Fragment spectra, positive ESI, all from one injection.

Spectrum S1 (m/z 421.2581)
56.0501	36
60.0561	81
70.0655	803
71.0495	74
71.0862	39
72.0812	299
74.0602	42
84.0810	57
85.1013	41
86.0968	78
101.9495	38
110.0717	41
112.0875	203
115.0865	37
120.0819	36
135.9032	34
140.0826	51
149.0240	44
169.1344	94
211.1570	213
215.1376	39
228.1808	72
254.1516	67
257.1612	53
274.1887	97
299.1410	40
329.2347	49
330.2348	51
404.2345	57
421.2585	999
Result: C20H33N6O4+; most likely C20H32N6O4 as [M+H]+. No structure assigned. RT 3.5 min.
Fragment ions: 56.0501: C3H6N+; 70.0655: C4H8N+; 71.0495: C4H7O+; 71.0862: C5H11+; 72.0812: C4H10N+; 74.0602: C3H8NO+; 84.0810: C5H10N+; 85.1013: C6H13+; 86.0968: C5H12N+; 110.0717: C5H8N3+; 112.0875: C5H10N3+; 115.0865: C5H11N2O+; 120.0819: C8H10N+; 140.0826: C6H10N3O+; 149.0240: C8H5O3+; 169.1344: C9H17N2O+; 211.1570: C10H19N4O+; 228.1808: C10H22N5O+; 254.1516: C12H20N3O3+; 257.1612: C11H21N4O3+; 274.1887: C11H24N5O3+; 299.1410: C17H19N2O3+; 329.2347: C19H29N4O+ (loss of CH4N2O3); 421.2585: C20H33N6O4+ (precursor)
Chance of each structure for C20H32N6O4 [M+H]+: Arg-Val-Phe, CC(C)C(NC(=O)C(N)CCCN=C(N)N)C(=O)NC(Cc1ccccc1)C(=O)O: 0.44; not listed: 0.56

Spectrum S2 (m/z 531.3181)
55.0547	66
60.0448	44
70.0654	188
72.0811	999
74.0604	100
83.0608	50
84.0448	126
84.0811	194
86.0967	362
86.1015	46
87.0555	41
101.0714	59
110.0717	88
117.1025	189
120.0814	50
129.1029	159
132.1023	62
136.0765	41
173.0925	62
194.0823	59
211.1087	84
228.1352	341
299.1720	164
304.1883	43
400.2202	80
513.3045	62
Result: Tentative formulas, best first: C23H43N6O8+, score 0.09. By mass alone: 120.0814 C8H10N+, 117.1025 C5H13N2O+, 101.0714 C4H9N2O+, 86.0967 C5H12N+, 84.0811 C5H10N+, 84.0448 C4H6NO+, 83.0608 C4H7N2+, 74.0604 C3H8NO+, 72.0811 C4H10N+, 70.0654 C4H8N+, 55.0547 C4H7+. Often a marker: 86.0967 (leucine or isoleucine immonium), 84.0811 (lysine or pipecolate immonium), 70.0654 (proline immonium); isomers are possible. RT 3.8 min.

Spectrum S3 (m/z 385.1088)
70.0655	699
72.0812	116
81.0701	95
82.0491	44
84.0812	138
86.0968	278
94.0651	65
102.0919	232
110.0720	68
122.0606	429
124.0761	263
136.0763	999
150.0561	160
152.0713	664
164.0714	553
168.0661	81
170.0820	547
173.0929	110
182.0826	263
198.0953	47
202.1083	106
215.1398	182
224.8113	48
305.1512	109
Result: Tentative formulas, best first: C16H21N2O7S+, score 0.14. Precursor loses SO3 to 305.1512. By mass alone: 86.0968 C5H12N+, 84.0812 C5H10N+, 81.0701 C6H9+, 72.0812 C4H10N+, 70.0655 C4H8N+. Often a marker: 86.0968 (leucine or isoleucine immonium), 70.0655 (proline immonium); isomers are possible. RT 3.7 min.

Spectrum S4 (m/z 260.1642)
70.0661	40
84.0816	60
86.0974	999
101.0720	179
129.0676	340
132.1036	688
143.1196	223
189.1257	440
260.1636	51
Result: By mass alone: 143.1196 C7H15N2O+, 132.1036 C6H14NO2+, 86.0974 C5H12N+, 84.0816 C5H10N+. Often a marker: 86.0974 (leucine or isoleucine immonium); isomers are possible. RT 3.3 min.

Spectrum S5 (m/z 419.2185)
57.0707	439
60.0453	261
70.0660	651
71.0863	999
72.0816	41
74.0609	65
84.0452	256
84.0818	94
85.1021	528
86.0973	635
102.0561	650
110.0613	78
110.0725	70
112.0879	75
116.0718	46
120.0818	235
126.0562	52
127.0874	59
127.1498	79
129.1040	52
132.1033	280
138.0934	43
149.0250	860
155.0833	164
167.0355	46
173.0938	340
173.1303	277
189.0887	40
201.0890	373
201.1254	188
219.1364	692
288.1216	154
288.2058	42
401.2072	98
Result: C17H31N4O8+; most likely C17H30N4O8 as [M+H]+. No structure assigned. Class: Polypeptides. This scan alone may not settle the call. RT 3.3 min.
Fragment ions: 57.0707: C4H9+; 60.0453: C2H6NO+; 70.0660: C4H8N+; 71.0863: C5H11+; 72.0816: C4H10N+; 74.0609: C3H8NO+; 84.0452: C4H6NO+; 84.0818: C5H10N+; 85.1021: C6H13+; 86.0973: C5H12N+; 102.0561: C4H8NO2+; 110.0613: C6H8NO+; 110.0725: C5H8N3+; 112.0879: C5H10N3+; 116.0718: C5H10NO2+; 120.0818: C8H10N+; 126.0562: C6H8NO2+; 127.0874: C6H11N2O+; 127.1498: C9H19+; 129.1040: C6H13N2O+; 132.1033: C6H14NO2+; 149.0250: C8H5O3+; 155.0833: C7H11N2O2+; 173.0938: C7H13N2O3+; 173.1303: C8H17N2O2+; 189.0887: C7H13N2O4+; 201.0890: C8H13N2O4+; 201.1254: C9H17N2O3+; 219.1364: C9H19N2O4+; 401.2072: C17H29N4O7+ (loss of H2O)

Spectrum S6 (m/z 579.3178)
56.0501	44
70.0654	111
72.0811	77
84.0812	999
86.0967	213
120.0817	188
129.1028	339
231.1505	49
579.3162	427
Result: C30H44N4NaO6+; most likely C15H22N2O3 as [2M+Na]+. No structure assigned. This ion alone may not settle the call. RT 3.8 min.
Fragment ions: 56.0501: C3H6N+; 70.0654: C4H8N+; 72.0811: C4H10N+; 84.0812: C5H10N+; 86.0967: C5H12N+; 120.0817: C8H10N+; 129.1028: C6H13N2O+; 231.1505: C14H19N2O+; 579.3162: C30H44N4NaO6+ (precursor)

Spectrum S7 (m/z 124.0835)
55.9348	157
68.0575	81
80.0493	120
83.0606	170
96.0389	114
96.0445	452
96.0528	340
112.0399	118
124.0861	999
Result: Precursor loses C2H4 to 96.0528. RT 1.1 min.

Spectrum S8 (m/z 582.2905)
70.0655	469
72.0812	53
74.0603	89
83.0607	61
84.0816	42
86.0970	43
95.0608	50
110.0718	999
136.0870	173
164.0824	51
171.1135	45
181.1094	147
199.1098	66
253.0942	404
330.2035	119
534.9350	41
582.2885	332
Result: By mass alone: 95.0608 C5H7N2+, 83.0607 C4H7N2+, 74.0603 C3H8NO+, 72.0812 C4H10N+, 70.0655 C4H8N+. Often a marker: 70.0655 (proline immonium); isomers are possible. RT 3.4 min.

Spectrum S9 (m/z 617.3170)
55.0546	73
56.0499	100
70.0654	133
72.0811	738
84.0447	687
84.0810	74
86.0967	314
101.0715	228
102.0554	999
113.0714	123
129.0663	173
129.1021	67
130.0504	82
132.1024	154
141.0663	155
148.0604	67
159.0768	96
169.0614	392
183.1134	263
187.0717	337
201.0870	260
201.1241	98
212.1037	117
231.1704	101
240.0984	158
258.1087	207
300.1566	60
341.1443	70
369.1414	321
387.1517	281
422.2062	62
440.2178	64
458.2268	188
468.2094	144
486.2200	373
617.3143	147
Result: C26H45N6O11+; most likely C26H44N6O11 as [M+H]+. No structure assigned. This scan alone may not settle the call. RT 3.9 min.
Fragment ions: 55.0546: C4H7+; 56.0499: C3H6N+; 70.0654: C4H8N+; 72.0811: C4H10N+; 84.0447: C4H6NO+; 84.0810: C5H10N+; 86.0967: C5H12N+; 101.0715: C4H9N2O+; 102.0554: C4H8NO2+; 113.0714: C5H9N2O+; 129.0663: C5H9N2O2+; 129.1021: C6H13N2O+; 130.0504: C5H8NO3+; 132.1024: C6H14NO2+; 141.0663: C6H9N2O2+; 148.0604: C5H10NO4+; 159.0768: C6H11N2O3+; 169.0614: C7H9N2O3+; 183.1134: C9H15N2O2+; 201.0870: C8H13N2O4+; 201.1241: C9H17N2O3+; 212.1037: C9H14N3O3+; 231.1704: C11H23N2O3+; 240.0984: C10H14N3O4+; 258.1087: C10H16N3O5+; 300.1566: C13H22N3O5+; 468.2094: C20H30N5O8+; 486.2200: C20H32N5O9+; 617.3143: C26H45N6O11+ (precursor)

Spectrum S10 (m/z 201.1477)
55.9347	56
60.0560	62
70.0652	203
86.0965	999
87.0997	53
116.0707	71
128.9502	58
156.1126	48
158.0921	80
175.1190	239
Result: No confident match or formula. RT 3.1 min.

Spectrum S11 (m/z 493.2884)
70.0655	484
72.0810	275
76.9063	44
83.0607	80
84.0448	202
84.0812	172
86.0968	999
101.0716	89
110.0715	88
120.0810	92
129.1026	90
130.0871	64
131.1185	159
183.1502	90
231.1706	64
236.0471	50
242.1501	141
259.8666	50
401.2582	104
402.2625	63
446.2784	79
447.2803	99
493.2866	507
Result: Tentative formulas, best first: C21H41N4O9+, score 0.12. By mass alone: 120.0810 C8H10N+, 101.0716 C4H9N2O+, 86.0968 C5H12N+, 84.0812 C5H10N+, 84.0448 C4H6NO+, 83.0607 C4H7N2+, 72.0810 C4H10N+, 70.0655 C4H8N+. Often a marker: 86.0968 (leucine or isoleucine immonium), 84.0812 (lysine or pipecolate immonium), 84.0448 (glutamate or glutamine fragment); isomers are possible. RT 3.5 min.

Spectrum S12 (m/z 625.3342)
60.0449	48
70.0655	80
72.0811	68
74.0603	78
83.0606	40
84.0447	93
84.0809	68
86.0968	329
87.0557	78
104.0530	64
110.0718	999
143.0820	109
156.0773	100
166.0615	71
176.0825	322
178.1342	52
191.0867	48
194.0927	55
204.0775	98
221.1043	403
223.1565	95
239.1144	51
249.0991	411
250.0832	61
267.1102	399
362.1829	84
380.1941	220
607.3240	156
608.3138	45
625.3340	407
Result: Tentative formulas, best first: C31H49N2O11+, score 0.23. Precursor loses H2O to 607.3240. By mass alone: 87.0557 C3H7N2O+, 86.0968 C5H12N+, 84.0809 C5H10N+, 84.0447 C4H6NO+, 74.0603 C3H8NO+, 72.0811 C4H10N+, 70.0655 C4H8N+. Often a marker: 86.0968 (leucine or isoleucine immonium); isomers are possible. RT 3.8 min.

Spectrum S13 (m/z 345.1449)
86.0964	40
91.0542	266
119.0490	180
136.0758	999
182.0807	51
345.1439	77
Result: [M+H]+ of C18H20N2O5; a weak lead is Tyr-Tyr, NC(Cc1ccc(O)cc1)C(=O)NC(Cc1ccc(O)cc1)C(=O)O or something close to it. Class: Carboxylic acids and derivatives. RT 3.0 min.
Fragment ions: 86.0964: C5H12N+; 91.0542: C7H7+; 119.0490: C8H7O+; 136.0758: C8H10NO+; 182.0807: C9H12NO3+; 345.1439: C18H21N2O5+ (precursor)
Chance of each structure for C18H20N2O5 [M+H]+: Tyr-Tyr, NC(Cc1ccc(O)cc1)C(=O)NC(Cc1ccc(O)cc1)C(=O)O: 0.67; not listed: 0.33

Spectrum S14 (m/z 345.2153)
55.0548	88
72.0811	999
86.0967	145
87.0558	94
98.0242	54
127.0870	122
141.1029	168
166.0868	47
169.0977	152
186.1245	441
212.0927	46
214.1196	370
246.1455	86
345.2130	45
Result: C15H29N4O5+; most likely C15H28N4O5 as [M+H]+. No structure assigned. This scan alone may not settle the call. RT 3.8 min.
Fragment ions: 55.0548: C4H7+; 72.0811: C4H10N+; 86.0967: C5H12N+; 87.0558: C3H7N2O+; 98.0242: C4H4NO2+; 127.0870: C6H11N2O+; 141.1029: C7H13N2O+; 166.0868: C9H12NO2+; 169.0977: C8H13N2O2+; 186.1245: C8H16N3O2+; 212.0927: C10H14NO4+; 214.1196: C9H16N3O3+; 246.1455: C10H20N3O4+ (loss of C5H9NO); 345.2130: C15H29N4O5+ (precursor)
Chance of each structure for C15H28N4O5 [M+H]+: Val-Asn-Ile, CCC(C)C(NC(=O)C(CC(N)=O)NC(=O)C(N)C(C)C)C(=O)O: 0.14; Val-Asn-Leu, CC(C)CC(NC(=O)C(CC(N)=O)NC(=O)C(N)C(C)C)C(=O)O: 0.12; not listed: 0.74

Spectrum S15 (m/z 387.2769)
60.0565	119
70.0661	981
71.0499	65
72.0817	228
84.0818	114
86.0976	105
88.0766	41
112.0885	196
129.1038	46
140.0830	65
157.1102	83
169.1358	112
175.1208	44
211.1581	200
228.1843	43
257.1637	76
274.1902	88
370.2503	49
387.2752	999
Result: Tentative formulas, best first: C22H35N4O2+, score 0.68. If right, neutral C22H34N4O2, [M+H]+. Under C22H35N4O2+: peaks explained: 370.2503 C22H32N3O2+, 274.1902 C16H24N3O+, 257.1637 C16H21N2O+, 175.1208 C6H15N4O2+, 140.0830 C6H10N3O+, 129.1038 C6H13N2O+, 88.0766 C4H10NO+, 86.0976 C5H12N+, 84.0818 C5H10N+, 72.0817 C4H10N+, 71.0499 C4H7O+, 70.0661 C4H8N+. RT 3.2 min.

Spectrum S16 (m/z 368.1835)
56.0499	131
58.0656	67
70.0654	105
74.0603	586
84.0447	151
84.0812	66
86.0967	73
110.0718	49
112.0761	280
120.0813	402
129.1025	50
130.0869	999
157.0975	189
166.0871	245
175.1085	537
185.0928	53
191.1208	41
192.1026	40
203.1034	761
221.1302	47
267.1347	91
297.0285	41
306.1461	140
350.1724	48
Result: [M+H]+ of C17H25N3O6; a weak lead is Thr-Thr-Phe, CC(O)C(N)C(=O)NC(C(=O)NC(Cc1ccccc1)C(=O)O)C(C)O or something close to it. Class: Polypeptides. RT 3.5 min.
Fragment ions: 56.0499: C3H6N+; 58.0656: C3H8N+; 70.0654: C4H8N+; 74.0603: C3H8NO+; 84.0447: C4H6NO+; 84.0812: C5H10N+; 86.0967: C5H12N+; 110.0718: C5H8N3+; 112.0761: C6H10NO+; 120.0813: C8H10N+; 129.1025: C6H13N2O+; 130.0869: C6H12NO2+; 157.0975: C7H13N2O2+; 166.0871: C9H12NO2+; 175.1085: C7H15N2O3+; 185.0928: C8H13N2O3+; 192.1026: C11H14NO2+; 203.1034: C8H15N2O4+; 221.1302: C12H17N2O2+; 267.1347: C13H19N2O4+; 306.1461: C15H20N3O4+ (loss of C2H6O2); 350.1724: C17H24N3O5+ (loss of H2O)
Chance of each structure for C17H25N3O6 [M+H]+: Thr-Thr-Phe, CC(O)C(N)C(=O)NC(C(=O)NC(Cc1ccccc1)C(=O)O)C(C)O: 0.52; not listed: 0.48

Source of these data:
Organism: Mus musculus
Acquired on: Q Exactive
Dataset: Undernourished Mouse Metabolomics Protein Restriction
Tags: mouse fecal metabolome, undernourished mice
